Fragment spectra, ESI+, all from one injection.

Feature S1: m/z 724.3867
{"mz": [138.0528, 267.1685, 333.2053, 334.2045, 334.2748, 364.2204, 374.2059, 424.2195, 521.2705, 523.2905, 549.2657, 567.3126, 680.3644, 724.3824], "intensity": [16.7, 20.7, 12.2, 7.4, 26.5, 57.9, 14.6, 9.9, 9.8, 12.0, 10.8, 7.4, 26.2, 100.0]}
Unassigned. RT 485 s.

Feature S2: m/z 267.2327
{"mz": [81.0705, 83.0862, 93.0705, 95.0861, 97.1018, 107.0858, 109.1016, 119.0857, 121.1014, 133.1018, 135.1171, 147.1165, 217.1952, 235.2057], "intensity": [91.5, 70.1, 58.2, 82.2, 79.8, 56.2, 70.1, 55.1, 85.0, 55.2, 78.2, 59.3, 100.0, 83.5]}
The ion is C17H31O2+. Confidence 1.00. RT 475 s.
Assigned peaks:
235.2057 C16H27O+ (loss of CH4O)
217.1952 C16H25+ (loss of CH6O2)
135.1171 C10H15+
133.1018 C10H13+
121.1014 C9H13+
119.0857 C9H11+
109.1016 C8H13+
107.0858 C8H11+
97.1018 C7H13+
95.0861 C7H11+
93.0705 C7H9+
83.0862 C6H11+
81.0705 C6H9+

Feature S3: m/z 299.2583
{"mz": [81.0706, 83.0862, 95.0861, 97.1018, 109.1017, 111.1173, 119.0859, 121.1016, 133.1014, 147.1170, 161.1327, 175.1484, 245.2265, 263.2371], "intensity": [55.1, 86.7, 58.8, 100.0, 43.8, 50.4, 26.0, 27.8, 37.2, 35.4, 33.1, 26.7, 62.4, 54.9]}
Ion C18H35O3+, likely [M+H]+ of C18H34O3; structure open. Confidence 0.80. RT 480 s.
Structure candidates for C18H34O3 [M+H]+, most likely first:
FA 18:1+1O, CCCCCCCCC1OC1CCCCCCCC(=O)O, p=15%
10-Oxooctadecanoic acid, CCCCCCCCC(=O)CCCCCCCCC(=O)O, p=5%
12-Oxooctadecanoic acid, CCCCCCC(=O)CCCCCCCCCCC(=O)O, p=4%
something else, p=76%
Assigned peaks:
263.2371 C18H31O+ (loss of 2 H2O)
245.2265 C18H29+ (loss of 3 H2O)
161.1327 C12H17+
147.1170 C11H15+
133.1014 C10H13+
121.1016 C9H13+
119.0859 C9H11+
111.1173 C8H15+
109.1017 C8H13+
97.1018 C7H13+
95.0861 C7H11+
83.0862 C6H11+
81.0706 C6H9+

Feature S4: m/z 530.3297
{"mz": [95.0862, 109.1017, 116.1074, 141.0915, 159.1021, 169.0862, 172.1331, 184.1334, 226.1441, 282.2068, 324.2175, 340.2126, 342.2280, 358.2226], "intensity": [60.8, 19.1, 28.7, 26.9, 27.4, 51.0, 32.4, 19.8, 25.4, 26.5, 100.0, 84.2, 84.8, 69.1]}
Small ions: 159.1021 C8H15O3+, 141.0915 C8H13O2+, 116.1074 C6H14NO+, 109.1017 C8H13+, 95.0862 C7H11+. RT 460 s.

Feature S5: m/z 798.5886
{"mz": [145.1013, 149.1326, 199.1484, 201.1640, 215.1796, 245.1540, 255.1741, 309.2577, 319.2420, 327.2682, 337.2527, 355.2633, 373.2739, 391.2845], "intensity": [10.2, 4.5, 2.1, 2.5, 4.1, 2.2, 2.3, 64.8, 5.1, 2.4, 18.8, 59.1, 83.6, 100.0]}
Likely 12-Ketolithocholic acid, CC(CCC(=O)O)C1CCC2C3CCC4CC(O)CCC4(C)C3CC(=O)C12C or a close isomer (C24H38O4, [2M+NH4]+). Class: Steroids and steroid derivatives. Another ion of the same compound would help confirm this. Confidence 0.75. RT 486 s.
Assigned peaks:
391.2845 C24H39O4+
373.2739 C24H37O3+
355.2633 C24H35O2+
337.2527 C24H33O+
319.2420 C24H31+
309.2577 C23H33+
215.1796 C16H23+
149.1326 C11H17+
145.1013 C11H13+

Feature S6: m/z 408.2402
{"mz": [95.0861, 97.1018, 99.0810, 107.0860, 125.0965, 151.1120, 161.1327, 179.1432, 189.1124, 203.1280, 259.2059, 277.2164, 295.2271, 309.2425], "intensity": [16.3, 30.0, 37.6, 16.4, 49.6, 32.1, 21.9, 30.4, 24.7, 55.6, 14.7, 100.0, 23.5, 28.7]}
Ion formula probably C19H38NO6S+. A better scan would help confirm this. Confidence 0.70. RT 451 s.
Assigned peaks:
309.2425 C19H33O3+ (loss of H5NO3S)
295.2271 C18H31O3+
277.2164 C18H29O2+
259.2059 C18H27O+
203.1280 C10H19O4+
189.1124 C9H17O4+
179.1432 C12H19O+
161.1327 C12H17+
151.1120 C10H15O+
125.0965 C8H13O+
107.0860 C8H11+
99.0810 C6H11O+
97.1018 C7H13+
95.0861 C7H11+

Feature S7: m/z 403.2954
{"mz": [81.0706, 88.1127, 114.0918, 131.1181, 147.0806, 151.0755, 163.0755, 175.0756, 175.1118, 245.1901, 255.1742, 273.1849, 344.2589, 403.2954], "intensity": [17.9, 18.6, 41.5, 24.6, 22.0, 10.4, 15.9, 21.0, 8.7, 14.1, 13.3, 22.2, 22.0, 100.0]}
Ion formula probably C24H39N2O3+. Confidence 0.52. RT 478 s.
Assigned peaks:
403.2954 C24H39N2O3+ (precursor)
344.2589 C22H34NO2+ (loss of C2H5NO)
273.1849 C18H25O2+
255.1742 C18H23O+
245.1901 C17H25O+
175.1118 C12H15O+
175.0756 C11H11O2+
163.0755 C10H11O2+
151.0755 C9H11O2+
147.0806 C10H11O+
131.1181 C6H15N2O+
114.0918 C6H12NO+
88.1127 C5H14N+
81.0706 C6H9+

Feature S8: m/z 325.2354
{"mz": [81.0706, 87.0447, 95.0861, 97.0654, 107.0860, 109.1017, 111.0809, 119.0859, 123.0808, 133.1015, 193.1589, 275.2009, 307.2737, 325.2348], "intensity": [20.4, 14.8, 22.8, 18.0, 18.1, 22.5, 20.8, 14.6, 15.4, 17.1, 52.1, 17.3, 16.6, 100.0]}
Ion formula probably C17H34NaO4+. A better scan would help confirm this. Confidence 0.74. RT 478 s.
Assigned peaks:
325.2348 C17H34NaO4+ (precursor)
133.1015 C10H13+
123.0808 C8H11O+
119.0859 C9H11+
111.0809 C7H11O+
109.1017 C8H13+
107.0860 C8H11+
97.0654 C6H9O+
95.0861 C7H11+
87.0447 C4H7O2+
81.0706 C6H9+

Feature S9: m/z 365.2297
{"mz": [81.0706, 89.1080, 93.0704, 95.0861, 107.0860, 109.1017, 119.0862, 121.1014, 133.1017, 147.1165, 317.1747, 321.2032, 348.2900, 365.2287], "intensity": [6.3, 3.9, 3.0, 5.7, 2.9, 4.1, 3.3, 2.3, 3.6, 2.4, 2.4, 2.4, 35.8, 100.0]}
Ion formula probably C19H34NaO5+. Another ion of the same compound would help confirm this. RT 464 s.

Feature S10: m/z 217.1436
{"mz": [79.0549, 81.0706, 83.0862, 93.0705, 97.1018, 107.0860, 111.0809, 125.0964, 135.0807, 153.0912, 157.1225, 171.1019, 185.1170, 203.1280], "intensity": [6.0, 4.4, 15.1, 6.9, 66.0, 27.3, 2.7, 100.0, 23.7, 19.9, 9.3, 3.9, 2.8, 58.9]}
Likely Dimethyl azelate, COC(=O)CCCCCCCC(=O)OC (C11H20O4, [M+H]+). Class: Fatty Acyls. Confidence 0.71. RT 456 s.
Structure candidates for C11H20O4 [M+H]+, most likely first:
Dimethyl azelate, COC(=O)CCCCCCCC(=O)OC, p=71%
10-Methoxy-10-oxodecanoic acid, COC(=O)CCCCCCCCC(=O)O, p=4%
something else, p=25%
Assigned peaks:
203.1280 C10H19O4+ (loss of CH2)
157.1225 C9H17O2+ from *CCCCCCCC(=O)OC
153.0912 C9H13O2+ (loss of C2H8O2)
135.0807 C9H11O+ (loss of C2H10O3)
125.0964 C8H13O+ (loss of C3H8O3)
107.0860 C8H11+
97.1018 C7H13+
93.0705 C7H9+
83.0862 C6H11+
81.0706 C6H9+
79.0549 C6H7+

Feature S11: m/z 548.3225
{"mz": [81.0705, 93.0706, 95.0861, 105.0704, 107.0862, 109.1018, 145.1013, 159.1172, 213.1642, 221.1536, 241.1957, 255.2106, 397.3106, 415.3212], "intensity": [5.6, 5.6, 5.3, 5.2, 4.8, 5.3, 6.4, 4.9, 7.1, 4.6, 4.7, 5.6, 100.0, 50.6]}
Ion C27H50NO8S+, likely [M+NH4]+ of C27H46O8S; structure open. RT 455 s.

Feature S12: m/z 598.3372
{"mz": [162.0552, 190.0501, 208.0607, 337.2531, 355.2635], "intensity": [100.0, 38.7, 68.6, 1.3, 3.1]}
Ranked ion formulas (unconfirmed): C34H48NO8+, score 0.65; C27H53NO11P+, score 0.14. Under C34H48NO8+: peaks explained: 208.0607 C10H10NO4+, 190.0501 C10H8NO3+, 162.0552 C9H8NO2+. RT 482 s.

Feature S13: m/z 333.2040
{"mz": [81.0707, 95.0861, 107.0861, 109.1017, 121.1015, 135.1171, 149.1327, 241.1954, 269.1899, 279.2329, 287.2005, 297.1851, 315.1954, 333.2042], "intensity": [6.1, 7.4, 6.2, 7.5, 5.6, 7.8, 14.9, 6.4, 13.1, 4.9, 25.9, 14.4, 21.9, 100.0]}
The ion is C18H30NaO4+. Another ion of the same compound would help confirm this. Confidence 0.98. RT 468 s.
Assigned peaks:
333.2042 C18H30NaO4+ (precursor)
241.1954 C18H25+ (loss of H5NaO4)
149.1327 C11H17+
135.1171 C10H15+
121.1015 C9H13+
109.1017 C8H13+
107.0861 C8H11+
95.0861 C7H11+
81.0707 C6H9+

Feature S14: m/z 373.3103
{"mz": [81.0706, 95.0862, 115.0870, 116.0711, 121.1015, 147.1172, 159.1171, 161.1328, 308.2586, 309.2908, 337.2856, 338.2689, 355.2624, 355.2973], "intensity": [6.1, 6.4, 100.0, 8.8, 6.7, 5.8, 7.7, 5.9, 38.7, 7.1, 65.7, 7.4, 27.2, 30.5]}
Ion formula probably C25H41O2+. A better scan would help confirm this. Some main peaks are unassigned, so the spectrum may be mixed. RT 462 s.

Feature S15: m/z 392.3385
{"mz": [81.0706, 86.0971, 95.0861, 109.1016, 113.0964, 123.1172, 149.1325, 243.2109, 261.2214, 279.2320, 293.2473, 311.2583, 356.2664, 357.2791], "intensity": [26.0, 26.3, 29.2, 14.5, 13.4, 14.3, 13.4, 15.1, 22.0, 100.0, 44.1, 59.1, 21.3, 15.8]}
Small ions: 149.1325 C11H17+, 123.1172 C9H15+, 113.0964 C7H13O+, 109.1016 C8H13+, 95.0861 C7H11+, 86.0971 C5H12N+, 81.0706 C6H9+. Often a marker: 86.0971 (leucine or isoleucine immonium); isomers are possible. Ranked ion formulas (unconfirmed): C21H46NO5+, score 0.46. RT 475 s.

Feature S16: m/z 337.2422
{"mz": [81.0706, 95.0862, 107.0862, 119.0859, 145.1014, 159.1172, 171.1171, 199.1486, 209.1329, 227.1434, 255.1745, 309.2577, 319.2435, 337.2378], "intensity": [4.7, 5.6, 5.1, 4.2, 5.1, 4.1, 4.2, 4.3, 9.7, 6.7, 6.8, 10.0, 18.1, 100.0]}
Small ions: 159.1172 C12H15+, 145.1014 C11H13+, 119.0859 C9H11+, 107.0862 C8H11+, 95.0862 C7H11+, 81.0706 C6H9+. RT 485 s.

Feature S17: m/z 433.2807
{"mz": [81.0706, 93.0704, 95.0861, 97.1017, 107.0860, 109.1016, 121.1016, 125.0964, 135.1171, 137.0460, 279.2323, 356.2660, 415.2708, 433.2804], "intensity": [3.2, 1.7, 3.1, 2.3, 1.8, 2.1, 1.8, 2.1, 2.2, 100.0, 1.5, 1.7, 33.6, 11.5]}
Ion formula probably C23H37N4O4+. Confidence 0.66. RT 477 s.
Assigned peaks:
433.2804 C23H37N4O4+ (precursor)
415.2708 C23H35N4O3+ (loss of H2O)
137.0460 C5H5N4O+

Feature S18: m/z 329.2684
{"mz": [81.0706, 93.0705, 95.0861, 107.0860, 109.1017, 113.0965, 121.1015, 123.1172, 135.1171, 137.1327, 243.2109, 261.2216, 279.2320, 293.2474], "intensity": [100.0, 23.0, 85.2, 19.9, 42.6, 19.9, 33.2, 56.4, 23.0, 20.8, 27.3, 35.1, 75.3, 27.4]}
Tentatively the lipid FA 18:1;O2 methyl ester (C19H36O4, [M+H]+). Confidence 0.69. RT 462 s.
Assigned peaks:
293.2474 C19H33O2+ (loss of 2 H2O)
279.2320 C18H31O2+ (loss of CH6O2)
261.2216 C18H29O+ (loss of CH8O3)
243.2109 C18H27+ (loss of CH10O4)
137.1327 C10H17+
135.1171 C10H15+
123.1172 C9H15+
121.1015 C9H13+
113.0965 C7H13O+
109.1017 C8H13+
107.0860 C8H11+
95.0861 C7H11+
93.0705 C7H9+
81.0706 C6H9+

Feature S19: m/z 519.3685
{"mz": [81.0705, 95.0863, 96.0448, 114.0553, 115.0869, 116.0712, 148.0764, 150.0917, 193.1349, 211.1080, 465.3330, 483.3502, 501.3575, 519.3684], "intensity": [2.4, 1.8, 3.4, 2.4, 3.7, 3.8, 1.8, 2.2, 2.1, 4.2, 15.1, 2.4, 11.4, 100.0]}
Mass differences fit H2O to 501.3575. Small ions: 150.0917 C9H12NO+, 116.0712 C5H10NO2+, 115.0869 C5H11N2O+, 114.0553 C5H8NO2+, 96.0448 C5H6NO+, 95.0863 C7H11+, 81.0705 C6H9+. RT 483 s.

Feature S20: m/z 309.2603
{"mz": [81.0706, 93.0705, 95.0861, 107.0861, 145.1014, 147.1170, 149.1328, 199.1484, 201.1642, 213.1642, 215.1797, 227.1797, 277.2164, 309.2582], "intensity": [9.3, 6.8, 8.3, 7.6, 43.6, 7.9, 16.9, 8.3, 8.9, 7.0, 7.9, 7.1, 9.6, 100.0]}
Small ions: 149.1328 C11H17+, 107.0861 C8H11+, 95.0861 C7H11+, 93.0705 C7H9+, 81.0706 C6H9+. RT 487 s.

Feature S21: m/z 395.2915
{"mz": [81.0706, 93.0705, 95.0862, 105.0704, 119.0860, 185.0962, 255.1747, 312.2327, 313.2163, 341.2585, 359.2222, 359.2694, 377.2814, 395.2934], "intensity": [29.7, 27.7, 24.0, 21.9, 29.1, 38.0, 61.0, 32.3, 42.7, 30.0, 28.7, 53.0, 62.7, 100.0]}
Ion formula probably C22H39N2O4+. Confidence 0.69. RT 453 s.
Assigned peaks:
395.2934 C22H39N2O4+ (precursor)
377.2814 C22H37N2O3+ (loss of H2O)
359.2694 C22H35N2O2+ (loss of 2 H2O)
341.2585 C22H33N2O+ (loss of 3 H2O)
313.2163 C21H29O2+ (loss of CH10N2O2)
312.2327 C21H30NO+ (loss of CH9NO3)
185.0962 C13H13O+
119.0860 C9H11+
105.0704 C8H9+
95.0862 C7H11+
93.0705 C7H9+
81.0706 C6H9+

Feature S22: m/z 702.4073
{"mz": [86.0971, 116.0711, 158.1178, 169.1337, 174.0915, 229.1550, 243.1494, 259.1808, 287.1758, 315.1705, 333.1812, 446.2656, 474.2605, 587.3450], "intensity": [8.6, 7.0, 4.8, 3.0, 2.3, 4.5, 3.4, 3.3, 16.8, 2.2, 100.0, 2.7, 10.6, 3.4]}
Ion C36H56N5O9+, likely [M+H]+ of C36H55N5O9; structure open. A better scan would help confirm this. Confidence 0.71. RT 484 s.
Assigned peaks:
474.2605 C25H36N3O6+
333.1812 C18H25N2O4+
287.1758 C17H23N2O2+
229.1550 C11H21N2O3+
158.1178 C8H16NO2+
116.0711 C5H10NO2+
86.0971 C5H12N+

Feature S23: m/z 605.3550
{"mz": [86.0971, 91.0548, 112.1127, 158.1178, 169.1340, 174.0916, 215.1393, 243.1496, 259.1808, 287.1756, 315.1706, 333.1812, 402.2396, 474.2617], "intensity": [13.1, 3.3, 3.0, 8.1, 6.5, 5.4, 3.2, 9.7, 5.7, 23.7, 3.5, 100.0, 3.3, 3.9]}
Ion formula probably C31H49N4O8+. Confidence 0.59. RT 489 s.
Assigned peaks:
333.1812 C18H25N2O4+
287.1756 C17H23N2O2+
259.1808 C16H23N2O+
243.1496 C15H19N2O+
174.0916 C11H12NO+
169.1340 C9H17N2O+
158.1178 C8H16NO2+
86.0971 C5H12N+

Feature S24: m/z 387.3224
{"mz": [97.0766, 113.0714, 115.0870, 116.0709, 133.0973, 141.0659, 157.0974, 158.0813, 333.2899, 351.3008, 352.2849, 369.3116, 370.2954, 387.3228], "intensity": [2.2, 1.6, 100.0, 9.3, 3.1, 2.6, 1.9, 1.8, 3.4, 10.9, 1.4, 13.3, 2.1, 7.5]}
[M+H]+ of C21H42N2O4; a weak lead is 3-hydroxyhexadecanoyl ornithine, CCCCCCCCCCCCCC(O)CC(=O)NC(CCCN)C(=O)O or something close to it. Class: Carboxylic acids and derivatives. Confidence 0.62. RT 489 s.
Structure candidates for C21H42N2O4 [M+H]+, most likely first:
3-hydroxyhexadecanoyl ornithine, CCCCCCCCCCCCCC(O)CC(=O)NC(CCCN)C(=O)O, p=62%
something else, p=38%
Assigned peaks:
387.3228 C21H43N2O4+ (precursor)
369.3116 C21H41N2O3+ (loss of H2O)
351.3008 C21H39N2O2+ (loss of 2 H2O)
116.0709 C5H10NO2+
115.0870 C5H11N2O+

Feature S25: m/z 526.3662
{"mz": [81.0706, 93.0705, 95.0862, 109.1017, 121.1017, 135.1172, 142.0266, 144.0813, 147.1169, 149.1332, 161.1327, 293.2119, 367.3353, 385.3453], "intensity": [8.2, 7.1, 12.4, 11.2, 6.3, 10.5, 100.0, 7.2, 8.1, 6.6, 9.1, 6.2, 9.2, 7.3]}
Small ions: 161.1327 C12H17+, 149.1332 C11H17+, 147.1169 C11H15+, 144.0813 C10H10N+, 135.1172 C10H15+, 121.1017 C9H13+, 109.1017 C8H13+, 95.0862 C7H11+, 93.0705 C7H9+, 81.0706 C6H9+. Ranked ion formulas (unconfirmed): C29H53NO5P+, score 0.32. RT 491 s.

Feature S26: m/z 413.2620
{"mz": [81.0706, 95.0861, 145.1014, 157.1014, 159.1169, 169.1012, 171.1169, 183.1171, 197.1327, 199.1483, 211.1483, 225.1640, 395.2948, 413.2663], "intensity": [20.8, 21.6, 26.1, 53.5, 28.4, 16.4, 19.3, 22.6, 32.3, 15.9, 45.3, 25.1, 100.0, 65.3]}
Small ions: 171.1169 C13H15+, 169.1012 C13H13+, 159.1169 C12H15+, 157.1014 C12H13+, 145.1014 C11H13+, 95.0861 C7H11+, 81.0706 C6H9+. RT 467 s.

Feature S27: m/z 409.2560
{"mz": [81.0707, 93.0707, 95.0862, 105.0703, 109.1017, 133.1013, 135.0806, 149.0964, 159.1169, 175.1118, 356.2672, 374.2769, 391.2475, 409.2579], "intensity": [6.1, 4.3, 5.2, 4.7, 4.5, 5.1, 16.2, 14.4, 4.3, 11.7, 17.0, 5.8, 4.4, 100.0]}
Ion formula probably C21H38NaO6+. Another ion of the same compound would help confirm this. Confidence 0.65. RT 475 s.
Assigned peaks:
409.2579 C21H38NaO6+ (precursor)
391.2475 C21H36NaO5+ (loss of H2O)
175.1118 C12H15O+
159.1169 C12H15+
149.0964 C10H13O+
135.0806 C9H11O+
133.1013 C10H13+
109.1017 C8H13+
105.0703 C8H9+
95.0862 C7H11+
93.0707 C7H9+
81.0707 C6H9+

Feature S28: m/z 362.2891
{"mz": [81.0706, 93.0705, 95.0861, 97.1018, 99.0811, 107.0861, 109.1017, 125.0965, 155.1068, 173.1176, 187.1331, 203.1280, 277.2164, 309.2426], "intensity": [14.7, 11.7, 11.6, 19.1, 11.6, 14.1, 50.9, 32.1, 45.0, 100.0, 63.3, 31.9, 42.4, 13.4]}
Ion C19H40NO5+, likely [M+NH4]+ of C19H36O5; structure open. Class: Fatty Acyls. Confidence 0.96. RT 459 s.
Assigned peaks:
309.2426 C19H33O3+ (loss of 2 H2O + NH3)
277.2164 C18H29O2+ (loss of CH11NO3)
203.1280 C10H19O4+
187.1331 C10H19O3+
173.1176 C9H17O3+
155.1068 C9H15O2+
125.0965 C8H13O+
109.1017 C8H13+
107.0861 C8H11+
99.0811 C6H11O+
97.1018 C7H13+
95.0861 C7H11+
93.0705 C7H9+
81.0706 C6H9+

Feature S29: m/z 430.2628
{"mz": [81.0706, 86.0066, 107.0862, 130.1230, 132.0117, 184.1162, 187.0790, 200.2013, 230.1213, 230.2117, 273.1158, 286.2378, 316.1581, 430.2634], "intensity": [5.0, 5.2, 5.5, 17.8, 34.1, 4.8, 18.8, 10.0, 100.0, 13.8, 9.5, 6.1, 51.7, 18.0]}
Ranked ion formulas (unconfirmed): C22H40NO5S+, score 0.74. Under C22H40NO5S+: fragments: 316.1581 C15H26NO4S+, 286.2378 C16H32NO3+, 273.1158 C13H21O4S+, 230.2117 C13H28NO2+, 230.1213 C11H20NO2S+, 200.2013 C12H26NO+, 187.0790 C9H15O2S+, 184.1162 C10H18NS+, 132.0117 C4H6NO2S+, 130.1230 C7H16NO+, 107.0862 C8H11+, 86.0066 C3H4NS+, 81.0706 C6H9+. RT 450 s.

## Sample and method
Source: Mus musculus
Acquired on: Q Exactive
Study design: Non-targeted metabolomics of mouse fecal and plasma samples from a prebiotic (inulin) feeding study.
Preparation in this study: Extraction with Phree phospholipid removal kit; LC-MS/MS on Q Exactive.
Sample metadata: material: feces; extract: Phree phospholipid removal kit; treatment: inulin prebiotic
Project: Plasma and Fecal Samples
MassIVE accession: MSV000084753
